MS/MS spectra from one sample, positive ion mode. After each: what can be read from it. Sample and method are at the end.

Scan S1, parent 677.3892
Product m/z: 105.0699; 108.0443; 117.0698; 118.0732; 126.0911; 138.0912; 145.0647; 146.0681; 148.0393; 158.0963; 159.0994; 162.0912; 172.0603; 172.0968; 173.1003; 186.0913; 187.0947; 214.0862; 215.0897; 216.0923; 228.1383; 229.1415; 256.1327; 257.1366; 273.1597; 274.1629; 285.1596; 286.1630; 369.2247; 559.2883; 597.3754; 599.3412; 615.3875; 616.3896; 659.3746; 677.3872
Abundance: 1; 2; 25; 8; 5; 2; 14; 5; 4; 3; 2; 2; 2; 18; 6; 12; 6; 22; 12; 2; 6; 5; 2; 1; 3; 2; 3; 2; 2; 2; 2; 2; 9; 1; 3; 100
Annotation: Ion formula probably C35H58NaO11+. A better scan would help confirm this. RT = 5.3 min

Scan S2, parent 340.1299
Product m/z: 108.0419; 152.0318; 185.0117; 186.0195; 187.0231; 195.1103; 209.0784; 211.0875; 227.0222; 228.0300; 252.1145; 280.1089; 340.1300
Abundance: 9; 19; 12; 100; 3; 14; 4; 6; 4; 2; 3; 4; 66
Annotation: Ion formula probably C13H23N3NaO4S+. RT = 5.1 min.
Peaks: 340.1300 C13H23N3NaO4S+ (precursor); 211.0875 C8H16N2NaOS+ (loss of C5H7NO3); 209.0784 C9H14NaO4+ (loss of C4H9N3S); 195.1103 C8H16N2NaO2+ (loss of C5H7NO2S); 186.0195 C5H9NNaO3S+ (loss of C8H14N2O); 152.0318 C5H7NNaO3+ (loss of C8H16N2OS); 108.0419 C4H7NNaO+

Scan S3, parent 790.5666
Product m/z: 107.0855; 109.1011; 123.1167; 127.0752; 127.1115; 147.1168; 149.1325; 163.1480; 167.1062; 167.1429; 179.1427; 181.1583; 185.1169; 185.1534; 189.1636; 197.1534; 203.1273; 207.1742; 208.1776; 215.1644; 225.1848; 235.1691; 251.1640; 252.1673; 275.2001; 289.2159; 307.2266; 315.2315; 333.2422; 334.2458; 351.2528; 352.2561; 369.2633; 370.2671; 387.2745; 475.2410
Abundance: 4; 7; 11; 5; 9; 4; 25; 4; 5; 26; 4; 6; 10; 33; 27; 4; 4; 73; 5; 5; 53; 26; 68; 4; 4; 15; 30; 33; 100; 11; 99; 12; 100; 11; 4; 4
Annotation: Low-mass fragments fit 167.1429 C11H19O+, 149.1325 C11H17+, 127.1115 C8H15O+, 123.1167 C9H15+, 109.1011 C8H13+. Formula: undetermined. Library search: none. RT = 5.2 min

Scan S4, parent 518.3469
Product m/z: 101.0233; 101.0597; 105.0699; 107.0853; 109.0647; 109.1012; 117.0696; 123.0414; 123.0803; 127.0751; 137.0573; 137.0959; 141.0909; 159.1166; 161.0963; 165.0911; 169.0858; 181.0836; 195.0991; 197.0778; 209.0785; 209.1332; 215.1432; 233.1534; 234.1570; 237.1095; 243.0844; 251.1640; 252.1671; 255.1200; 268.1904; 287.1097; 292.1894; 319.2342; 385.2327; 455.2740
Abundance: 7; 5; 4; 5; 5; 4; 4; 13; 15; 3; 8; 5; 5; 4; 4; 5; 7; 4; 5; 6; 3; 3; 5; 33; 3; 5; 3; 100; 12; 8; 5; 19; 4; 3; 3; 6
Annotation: Ion formula probably C30H48NO6+. RT = 5.2 min.
Peaks: 268.1904 C15H26NO3+; 251.1640 C15H23O3+; 233.1534 C15H21O2+; 215.1432 C15H19O+; 169.0858 C9H13O3+; 165.0911 C10H13O2+; 141.0909 C8H13O2+; 137.0959 C9H13O+; 109.1012 C8H13+; 109.0647 C7H9O+; 107.0853 C8H11+; 101.0597 C5H9O2+; 101.0233 C4H5O3+

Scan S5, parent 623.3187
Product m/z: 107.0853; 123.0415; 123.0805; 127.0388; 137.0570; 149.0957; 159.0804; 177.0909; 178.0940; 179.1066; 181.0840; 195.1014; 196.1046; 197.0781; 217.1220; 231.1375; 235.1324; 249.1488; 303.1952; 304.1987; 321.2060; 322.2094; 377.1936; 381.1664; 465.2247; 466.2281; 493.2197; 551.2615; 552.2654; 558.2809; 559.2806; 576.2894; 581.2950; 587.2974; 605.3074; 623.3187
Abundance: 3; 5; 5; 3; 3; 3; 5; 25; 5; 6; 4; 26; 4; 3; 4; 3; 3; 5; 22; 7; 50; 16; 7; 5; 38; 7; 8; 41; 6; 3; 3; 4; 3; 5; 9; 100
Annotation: Precursor loses H2O to 605.3074. Low-mass fragments fit 149.0957 C10H13O+, 127.0388 C6H7O3+, 107.0853 C8H11+. Tentative formulas, best first: C31H47N2O11+ 0.09. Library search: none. RT = 5.1 min

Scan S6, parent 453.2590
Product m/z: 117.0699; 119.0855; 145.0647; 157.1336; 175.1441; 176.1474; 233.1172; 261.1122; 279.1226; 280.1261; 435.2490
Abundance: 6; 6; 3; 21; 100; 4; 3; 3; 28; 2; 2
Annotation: Tentative formulas, best first: C23H37N2O7+ 0.81. The first would be C23H36N2O7 as [M+H]+. Under C23H37N2O7+: main product ions: 279.1226 C15H19O5+, 175.1441 C8H19N2O2+, 157.1336 C8H17N2O+, 119.0855 C9H11+, 117.0699 C9H9+. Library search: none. RT = 5.3 min

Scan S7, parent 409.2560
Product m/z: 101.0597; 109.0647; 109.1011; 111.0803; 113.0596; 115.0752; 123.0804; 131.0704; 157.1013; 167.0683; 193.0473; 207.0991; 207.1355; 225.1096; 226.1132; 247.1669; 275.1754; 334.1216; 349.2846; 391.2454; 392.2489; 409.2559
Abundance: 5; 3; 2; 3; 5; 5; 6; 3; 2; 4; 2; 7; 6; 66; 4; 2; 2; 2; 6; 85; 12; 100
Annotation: Precursor loses H2O to 391.2454. Low-mass fragments fit 115.0752 C6H11O2+, 113.0596 C6H9O2+, 101.0597 C5H9O2+. Tentative formulas, best first: C21H38NaO6+ 0.17. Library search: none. RT = 5.2 min

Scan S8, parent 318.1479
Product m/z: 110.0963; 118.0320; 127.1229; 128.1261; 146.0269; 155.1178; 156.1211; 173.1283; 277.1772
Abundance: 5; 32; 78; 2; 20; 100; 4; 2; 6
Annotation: Tentative formulas, best first: C13H24N3O4S+ 0.71. The first would be C13H23N3O4S as [M+H]+. Under C13H24N3O4S+: fragments: 155.1178 C8H15N2O+, 146.0269 C5H8NO2S+, 127.1229 C7H15N2+, 118.0320 C4H8NOS+, 110.0963 C7H12N+. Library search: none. RT = 5.1 min

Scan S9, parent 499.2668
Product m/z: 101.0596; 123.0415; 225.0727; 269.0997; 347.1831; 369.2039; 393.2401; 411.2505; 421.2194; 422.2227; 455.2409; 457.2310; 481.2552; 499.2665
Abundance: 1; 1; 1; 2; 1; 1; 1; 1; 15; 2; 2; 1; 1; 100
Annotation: Ion formula probably C27H40NaO7+. This ion alone may not settle the call. RT = 5.1 min.
Peaks: 499.2665 C27H40NaO7+ (precursor); 481.2552 C27H38NaO6+ (loss of H2O); 421.2194 C21H34NaO7+ (loss of C6H6); 411.2505 C24H36NaO4+ (loss of C3H4O3); 393.2401 C24H34NaO3+ (loss of C3H6O4); 347.1831 C18H28NaO5+ (loss of C9H12O2); 269.0997 C11H18NaO6+; 225.0727 C9H14NaO5+; 123.0415 C5H8NaO2+

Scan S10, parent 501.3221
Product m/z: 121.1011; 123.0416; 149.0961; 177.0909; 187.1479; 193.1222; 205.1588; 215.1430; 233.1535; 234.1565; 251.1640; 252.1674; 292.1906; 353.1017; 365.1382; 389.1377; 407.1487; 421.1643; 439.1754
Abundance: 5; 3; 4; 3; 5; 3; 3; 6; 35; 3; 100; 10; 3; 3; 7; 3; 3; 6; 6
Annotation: Ion formula probably C30H45O6+. RT = 5.2 min.
Peaks: 251.1640 C15H23O3+; 233.1535 C15H21O2+; 215.1430 C15H19O+; 187.1479 C14H19+; 149.0961 C10H13O+; 121.1011 C9H13+

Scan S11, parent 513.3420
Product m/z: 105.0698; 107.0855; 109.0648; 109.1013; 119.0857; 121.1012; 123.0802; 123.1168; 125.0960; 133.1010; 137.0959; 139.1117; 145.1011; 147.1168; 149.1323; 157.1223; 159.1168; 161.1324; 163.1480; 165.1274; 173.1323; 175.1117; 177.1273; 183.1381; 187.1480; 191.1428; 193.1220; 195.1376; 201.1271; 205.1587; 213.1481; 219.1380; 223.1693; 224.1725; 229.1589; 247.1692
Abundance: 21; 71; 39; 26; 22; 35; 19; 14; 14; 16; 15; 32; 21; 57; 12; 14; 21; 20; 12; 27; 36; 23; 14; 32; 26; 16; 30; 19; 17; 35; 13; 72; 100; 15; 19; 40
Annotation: Tentative formulas, best first: C28H49O8+ 0.82. The first would be C28H48O8 as [M+H]+. Under C28H49O8+: fragment formulas: 247.1692 C16H23O2+, 229.1589 C16H21O+, 223.1693 C14H23O2+, 219.1380 C14H19O2+, 213.1481 C12H21O3+, 205.1587 C14H21O+, 201.1271 C14H17O+, 195.1376 C12H19O2+, 193.1220 C12H17O2+, 191.1428 C13H19O+, 187.1480 C14H19+, 183.1381 C11H19O2+, 177.1273 C12H17O+, 175.1117 C12H15O+, 173.1323 C13H17+, 165.1274 C11H17O+, 163.1480 C12H19+, 161.1324 C12H17+, 159.1168 C12H15+, 157.1223 C9H17O2+, 149.1323 C11H17+, 147.1168 C11H15+, 145.1011 C11H13+, 139.1117 C9H15O+, 137.0959 C9H13O+, 133.1010 C10H13+, 125.0960 C8H13O+, 123.1168 C9H15+, 121.1012 C9H13+, 119.0857 C9H11+, 109.1013 C8H13+, 109.0648 C7H9O+, 107.0855 C8H11+, 105.0698 C8H9+. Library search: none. RT = 5.1 min

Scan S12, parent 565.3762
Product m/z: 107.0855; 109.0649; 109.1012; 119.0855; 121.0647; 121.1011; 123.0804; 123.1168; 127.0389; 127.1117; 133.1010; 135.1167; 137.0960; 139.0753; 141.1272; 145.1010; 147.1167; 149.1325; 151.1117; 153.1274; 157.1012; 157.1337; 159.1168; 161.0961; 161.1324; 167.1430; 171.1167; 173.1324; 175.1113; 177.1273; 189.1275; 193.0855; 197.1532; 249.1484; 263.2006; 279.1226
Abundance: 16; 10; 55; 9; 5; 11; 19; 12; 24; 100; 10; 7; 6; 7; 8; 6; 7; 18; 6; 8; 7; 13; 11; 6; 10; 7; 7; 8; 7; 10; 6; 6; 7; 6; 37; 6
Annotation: Low-mass fragments fit 173.1324 C13H17+, 171.1167 C13H15+, 167.1430 C11H19O+, 161.1324 C12H17+, 159.1168 C12H15+, 157.1337 C8H17N2O+, 157.1012 C12H13+, 153.1274 C10H17O+, 151.1117 C10H15O+, 149.1325 C11H17+, 147.1167 C11H15+, 145.1010 C11H13+, 141.1272 C9H17O+, 137.0960 C9H13O+, 135.1167 C10H15+, 133.1010 C10H13+, 127.1117 C8H15O+, 127.0389 C6H7O3+, 123.1168 C9H15+, 121.1011 C9H13+, 121.0647 C8H9O+, 119.0855 C9H11+, 109.1012 C8H13+, 109.0649 C7H9O+, 107.0855 C8H11+. Formula: undetermined. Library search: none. RT = 5.3 min

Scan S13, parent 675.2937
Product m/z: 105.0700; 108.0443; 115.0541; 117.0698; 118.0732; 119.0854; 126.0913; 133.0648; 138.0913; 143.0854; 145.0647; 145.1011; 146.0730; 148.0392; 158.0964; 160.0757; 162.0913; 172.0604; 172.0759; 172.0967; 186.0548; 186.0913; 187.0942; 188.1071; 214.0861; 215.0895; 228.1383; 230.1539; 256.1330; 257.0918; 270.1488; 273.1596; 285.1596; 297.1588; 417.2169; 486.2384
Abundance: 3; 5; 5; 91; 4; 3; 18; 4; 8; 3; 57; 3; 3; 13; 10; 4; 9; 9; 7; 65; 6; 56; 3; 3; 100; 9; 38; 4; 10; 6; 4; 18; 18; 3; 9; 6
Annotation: Low-mass fragments fit 172.0967 C8H14NO3+, 172.0604 C7H10NO4+, 158.0964 C11H12N+, 138.0913 C8H12NO+, 126.0913 C7H12NO+, 117.0698 C9H9+, 108.0443 C6H6NO+. Formula: undetermined. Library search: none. RT = 5.3 min

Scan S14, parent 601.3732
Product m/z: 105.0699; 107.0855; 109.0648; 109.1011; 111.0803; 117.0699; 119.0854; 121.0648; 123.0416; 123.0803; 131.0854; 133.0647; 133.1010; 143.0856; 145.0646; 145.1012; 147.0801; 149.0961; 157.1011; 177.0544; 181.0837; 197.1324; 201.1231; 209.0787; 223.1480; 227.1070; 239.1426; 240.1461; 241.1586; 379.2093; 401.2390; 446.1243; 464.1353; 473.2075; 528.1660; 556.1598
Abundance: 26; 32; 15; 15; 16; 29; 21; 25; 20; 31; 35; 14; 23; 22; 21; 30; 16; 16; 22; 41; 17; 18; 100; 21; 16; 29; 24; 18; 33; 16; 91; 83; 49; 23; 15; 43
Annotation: Low-mass fragments fit 157.1011 C12H13+, 149.0961 C10H13O+, 145.1012 C11H13+, 143.0856 C11H11+, 133.1010 C10H13+, 131.0854 C10H11+, 121.0648 C8H9O+, 119.0854 C9H11+, 117.0699 C9H9+, 111.0803 C7H11O+, 109.1011 C8H13+, 109.0648 C7H9O+, 107.0855 C8H11+, 105.0699 C8H9+. Formula: undetermined. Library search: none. RT = 5.1 min

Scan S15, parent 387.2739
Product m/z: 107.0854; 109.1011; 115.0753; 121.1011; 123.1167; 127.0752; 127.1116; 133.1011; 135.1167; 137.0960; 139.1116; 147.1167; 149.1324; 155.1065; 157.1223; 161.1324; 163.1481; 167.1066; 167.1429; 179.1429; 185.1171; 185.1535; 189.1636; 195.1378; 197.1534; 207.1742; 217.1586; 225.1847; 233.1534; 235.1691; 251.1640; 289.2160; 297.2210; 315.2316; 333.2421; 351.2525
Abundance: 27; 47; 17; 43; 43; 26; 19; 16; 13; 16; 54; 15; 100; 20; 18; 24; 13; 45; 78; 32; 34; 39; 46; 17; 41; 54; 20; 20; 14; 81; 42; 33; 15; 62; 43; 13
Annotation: Ion formula probably C21H39O6+. RT = 5.2 min.
Peaks: 351.2525 C21H35O4+ (loss of 2 H2O); 333.2421 C21H33O3+ (loss of 3 H2O); 315.2316 C21H31O2+ (loss of H8O4); 297.2210 C21H29O+ (loss of H10O5); 289.2160 C19H29O2+ (loss of C2H10O4); 225.1847 C14H25O2+ (loss of C7H14O4); 207.1742 C14H23O+ (loss of C7H16O5); 197.1534 C12H21O2+ (loss of C9H18O4); 195.1378 C12H19O2+ (loss of C9H20O4); 189.1636 C14H21+ (loss of C7H18O6); 185.1535 C11H21O2+; 185.1171 C10H17O3+; 179.1429 C12H19O+; 167.1429 C11H19O+; 167.1066 C10H15O2+; 163.1481 C12H19+; 161.1324 C12H17+; 157.1223 C9H17O2+; 155.1065 C9H15O2+; 149.1324 C11H17+; 147.1167 C11H15+; 139.1116 C9H15O+; 137.0960 C9H13O+; 135.1167 C10H15+; 133.1011 C10H13+; 127.1116 C8H15O+; 127.0752 C7H11O2+; 123.1167 C9H15+; 121.1011 C9H13+; 115.0753 C6H11O2+; 109.1011 C8H13+; 107.0854 C8H11+

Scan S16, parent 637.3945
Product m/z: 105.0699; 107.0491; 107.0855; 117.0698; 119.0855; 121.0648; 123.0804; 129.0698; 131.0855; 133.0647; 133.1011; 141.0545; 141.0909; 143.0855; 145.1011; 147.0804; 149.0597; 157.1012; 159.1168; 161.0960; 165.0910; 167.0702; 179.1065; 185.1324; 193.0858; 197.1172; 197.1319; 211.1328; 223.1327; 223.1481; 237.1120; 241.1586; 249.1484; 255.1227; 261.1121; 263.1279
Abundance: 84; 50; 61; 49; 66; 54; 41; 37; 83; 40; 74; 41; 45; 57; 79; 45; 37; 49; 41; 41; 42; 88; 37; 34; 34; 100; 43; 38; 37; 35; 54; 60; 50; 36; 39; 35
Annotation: Tentatively Filipin III, CCCCCC(O)C1C(=O)OC(C)C(O)C=CC=CC=CC=CC=C(C)C(O)CC(O)CC(O)CC(O)CC(O)CC(O)CC1O or a related isomer (C35H58O11, [M+H-H2O]+). This ion alone may not settle the call. RT = 5.2 min.
Peaks: 263.1279 C15H19O4+; 261.1121 C15H17O4+; 255.1227 C13H19O5+; 249.1484 C15H21O3+; 241.1586 C17H21O+; 237.1120 C13H17O4+; 223.1481 C17H19+; 223.1327 C13H19O3+; 211.1328 C12H19O3+; 197.1319 C15H17+; 197.1172 C11H17O3+; 193.0858 C11H13O3+; 185.1324 C14H17+; 179.1065 C11H15O2+; 167.0702 C9H11O3+; 165.0910 C10H13O2+; 161.0960 C11H13O+; 159.1168 C12H15+; 157.1012 C12H13+; 149.0597 C9H9O2+; 147.0804 C10H11O+; 145.1011 C11H13+; 143.0855 C11H11+; 141.0909 C8H13O2+; 141.0545 C7H9O3+; 133.1011 C10H13+; 133.0647 C9H9O+; 131.0855 C10H11+; 129.0698 C10H9+; 121.0648 C8H9O+; 119.0855 C9H11+; 117.0698 C9H9+; 107.0855 C8H11+; 107.0491 C7H7O+; 105.0699 C8H9+

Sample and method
Sample origin: Streptomyces sp.
Mass spectrometer: Q Exactive
Extract: methanol
Method: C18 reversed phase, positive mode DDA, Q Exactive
Time: 14 days
Medium: ISP-2 agar
Material: culture extract
Project: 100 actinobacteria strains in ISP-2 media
